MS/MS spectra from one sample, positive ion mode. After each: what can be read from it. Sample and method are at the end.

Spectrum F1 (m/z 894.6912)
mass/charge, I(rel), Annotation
86.0970, 62, C5H12N+
146.9819, 120, 
152.9398, 34, 
184.0734, 1000, 
207.9982, 139, 
314.2591, 33, 
392.3909, 35, 
633.6286, 37, 
709.6087, 44, C40H86O7P+ loss of C12H11NO
711.6224, 193, 
835.6223, 235, C49H88O8P+ loss of C3H9N
894.6956, 775, C52H97NO8P+ precursor
-> Probably PC 44:4, C52H96NO8P, as [M+H]+. Confidence 0.80. It comes off at 1291 s.

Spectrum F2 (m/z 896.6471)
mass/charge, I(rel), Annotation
184.0737, 157, 
525.4163, 31, 
618.6177, 39, 
636.6295, 1000, C41H82NO3+
654.6397, 823, C41H84NO4+
767.0258, 30, 
-> Tentatively the lipid SHexCer 41:0;O3 (C47H93NO12S, [M+H]+). Confidence 0.61. It comes off at 1131 s.

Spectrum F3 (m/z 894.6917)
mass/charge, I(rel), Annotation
73.9016, 32, 
81.0707, 32, 
86.0969, 48, C5H12N+
95.0861, 48, C7H11+
184.0734, 1000, 
207.9990, 75, 
224.0390, 45, 
348.3636, 67, 
421.3696, 44, 
575.5027, 48, C37H67O4+
711.6207, 67, 
714.7104, 160, C48H92NO2+ loss of C4H5O6P
835.6164, 170, 
894.6880, 358, C52H97NO8P+ precursor
-> Probably PC 44:4, C52H96NO8P, as [M+H]+. Confidence 0.80. It comes off at 1307 s.

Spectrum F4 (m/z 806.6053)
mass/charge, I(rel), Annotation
57.0345, 44, 
57.0708, 78, 
69.0707, 35, 
71.0863, 88, C5H11+
81.0705, 38, 
83.0863, 65, C6H11+
85.1018, 59, C6H13+
95.0859, 35, 
97.1018, 87, C7H13+
109.1016, 31, 
111.1172, 46, C8H15+
184.0735, 1000, 
185.0770, 116, 
186.0775, 68, 
262.2530, 210, C18H32N+
264.2687, 224, C18H34N+
335.3316, 56, C23H43O+
389.3057, 59, C25H41O3+
390.3090, 82, 
391.3130, 66, 
415.3200, 37, 
416.3232, 81, 
417.3287, 63, 
610.5924, 103, C42H76NO+ loss of C5H9O6P
628.6025, 308, C42H78NO2+ loss of C5H7O5P
666.5937, 34, 
667.6000, 981, C45H79O3+ loss of C2H6NO4P
790.6569, 86, 
-> Best ion formula, uncertain: C47H85NO7P+. Confidence 0.51. It comes off at 1167 s.

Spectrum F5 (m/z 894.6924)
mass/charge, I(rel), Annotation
86.0970, 126, C5H12N+
146.9819, 186, 
184.0734, 841, 
689.6453, 45, C45H85O4+
711.6248, 254, 
835.6201, 391, C49H88O8P+ loss of C3H9N
894.6892, 1000, C52H97NO8P+ precursor
-> Probably PC 44:4, C52H96NO8P, as [M+H]+. Confidence 0.80. It comes off at 1251 s.

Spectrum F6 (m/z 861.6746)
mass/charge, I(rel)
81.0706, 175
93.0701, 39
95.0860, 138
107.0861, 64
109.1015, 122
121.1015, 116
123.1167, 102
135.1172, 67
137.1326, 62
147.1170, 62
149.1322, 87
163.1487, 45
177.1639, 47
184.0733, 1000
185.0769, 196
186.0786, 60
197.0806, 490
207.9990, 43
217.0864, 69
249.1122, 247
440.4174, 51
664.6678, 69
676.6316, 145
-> Small ions: 149.1322 C11H17+, 147.1170 C11H15+, 137.1326 C10H17+, 135.1172 C10H15+, 123.1167 C9H15+, 121.1015 C9H13+, 109.1015 C8H13+. No confident formula. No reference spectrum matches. It comes off at 1305 s.

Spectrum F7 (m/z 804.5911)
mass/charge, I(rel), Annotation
57.0708, 42, C4H9+
71.0864, 64, C5H11+
85.1020, 33, 
95.0862, 34, 
184.0734, 1000, 
185.0768, 134, 
245.2265, 66, C18H29+
246.2287, 37, 
262.2532, 167, C18H32N+
263.2574, 106, 
264.2683, 228, C18H34N+
265.2721, 94, 
414.3086, 35, 
417.3378, 53, 
418.3406, 65, 
615.5910, 71, 
626.5875, 83, C42H76NO2+ loss of C5H7O5P
627.5907, 525, 
629.6058, 83, 
645.6006, 156, 
666.5909, 254, 
-> Best ion formula, uncertain: C47H83NO7P+. This scan alone may not settle the call. Confidence 0.74. It comes off at 1148 s.

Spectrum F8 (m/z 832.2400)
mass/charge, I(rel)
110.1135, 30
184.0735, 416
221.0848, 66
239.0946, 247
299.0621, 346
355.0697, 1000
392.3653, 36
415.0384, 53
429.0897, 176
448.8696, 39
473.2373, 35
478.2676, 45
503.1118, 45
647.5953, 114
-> Reads as siloxane background ion. Confidence 0.95. It comes off at 1535 s.

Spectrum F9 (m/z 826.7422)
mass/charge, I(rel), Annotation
161.1330, 63, C12H17+
184.0731, 130, 
264.2694, 257, 
367.3373, 128, 
369.3513, 1000, C27H45+
425.7474, 57, 
552.5017, 66, 
623.9772, 63, 
628.6057, 227, 
646.6109, 86, 
702.1564, 62, 
722.3594, 75, 
786.3475, 63, 
-> Best ion formula, uncertain: C57H96NO2+. This scan alone may not settle the call. Confidence 0.75. It comes off at 1451 s.

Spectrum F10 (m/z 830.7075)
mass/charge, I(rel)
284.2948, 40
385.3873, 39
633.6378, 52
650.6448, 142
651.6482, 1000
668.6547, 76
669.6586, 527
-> Composition C48H96NO9+; not identified further. This scan alone may not settle the call. It comes off at 1230 s.

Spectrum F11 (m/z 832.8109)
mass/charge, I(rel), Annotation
184.0734, 195, 
252.2687, 52, C17H34N+
264.2687, 1000, C18H34N+
282.2795, 128, C18H36NO+
292.2997, 139, C20H38N+
299.0614, 40, 
355.0705, 84, 
518.5292, 55, C35H68NO+
530.5295, 144, C36H68NO+
548.5403, 799, C36H70NO2+
-> [M+H]+ of C54H105NO4; a weak lead is CCCCCCCCCCCCCC=CC(O)C(COC(=O)CCCCCCCCCCCCCCCCC)NC(=O)CCCCCCCCCCCCCCCCC or something close to it. Likely class: Fatty Acyls. Confidence 0.54. It comes off at 1375 s.
Candidates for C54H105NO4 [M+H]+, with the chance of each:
  CCCCCCCCCCCCCC=CC(O)C(COC(=O)CCCCCCCCCCCCCCCCC)NC(=O)CCCCCCCCCCCCCCCCC: 0.54
  none of these: 0.46

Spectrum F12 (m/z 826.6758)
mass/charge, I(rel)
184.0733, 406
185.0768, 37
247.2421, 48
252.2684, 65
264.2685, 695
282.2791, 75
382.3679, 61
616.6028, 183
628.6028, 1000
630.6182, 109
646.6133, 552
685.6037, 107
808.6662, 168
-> Precursor loses H2O to 808.6662, C6H12O6 to 646.6133. No confident formula. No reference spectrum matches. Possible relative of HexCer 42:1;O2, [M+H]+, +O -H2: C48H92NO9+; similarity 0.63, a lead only. It comes off at 1171 s.

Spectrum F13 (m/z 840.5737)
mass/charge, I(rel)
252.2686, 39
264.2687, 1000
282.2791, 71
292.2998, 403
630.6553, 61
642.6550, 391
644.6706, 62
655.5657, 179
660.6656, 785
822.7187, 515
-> Best ion formula, uncertain: C46H83NO10P+. Much of the strong signal is not assigned to this ion. It comes off at 1257 s.

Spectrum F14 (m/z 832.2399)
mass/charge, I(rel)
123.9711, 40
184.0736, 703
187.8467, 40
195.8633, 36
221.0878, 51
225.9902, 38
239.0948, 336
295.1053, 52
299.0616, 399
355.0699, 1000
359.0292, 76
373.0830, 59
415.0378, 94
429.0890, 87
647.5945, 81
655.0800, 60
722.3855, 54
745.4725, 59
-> Reads as siloxane background ion. Confidence 0.95. It comes off at 1557 s.

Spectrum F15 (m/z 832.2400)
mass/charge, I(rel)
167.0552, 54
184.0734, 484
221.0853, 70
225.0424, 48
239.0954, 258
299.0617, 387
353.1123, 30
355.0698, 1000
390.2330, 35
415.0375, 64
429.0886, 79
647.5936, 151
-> Reads as siloxane background ion. Confidence 0.95. It comes off at 1514 s.

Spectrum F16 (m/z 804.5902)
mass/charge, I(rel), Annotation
81.0706, 32, 
95.0861, 33, 
109.1015, 32, 
121.1015, 36, 
184.0734, 425, 
245.2264, 39, 
252.2684, 43, C17H34N+
262.2530, 334, C18H32N+
264.2686, 539, C18H34N+
282.2791, 63, C18H36NO+
382.3676, 32, 
392.2927, 42, C20H43NO4P+
393.2960, 62, 
413.3048, 87, C27H41O3+
414.3085, 184, 
415.3115, 132, 
614.5872, 142, C41H76NO2+ loss of C6H7O5P
626.5873, 1000, C42H76NO2+ loss of C5H7O5P
628.6025, 151, C42H78NO2+ loss of C5H5O5P
644.5979, 221, C42H78NO3+ loss of C5H5O4P
-> Best ion formula, uncertain: C47H83NO7P+. This ion alone may not settle the call. Confidence 0.78. It comes off at 1145 s.

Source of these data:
Organism or sample type: Mus musculus
Mass spectrometer: Q Exactive
Preparation in this study: Mouse whole brain chloroform lipid extract diluted 3x; reverse phase LC, Q Exactive, positive electrospray, MS/MS with inclusion list at several collision energies.
Study design: LC-MS/MS data from mouse whole brain lipid extracts and lipid standard mixes were acquired to support FDR-controlled metabolite annotation for imaging mass spectrometry. The runs differ mainly in collision energy and sample type (brain extract vs standard mix).
Run details: extract: chloroform lipid extract, 3x diluted; material: whole brain; genotype: wild type
Dataset: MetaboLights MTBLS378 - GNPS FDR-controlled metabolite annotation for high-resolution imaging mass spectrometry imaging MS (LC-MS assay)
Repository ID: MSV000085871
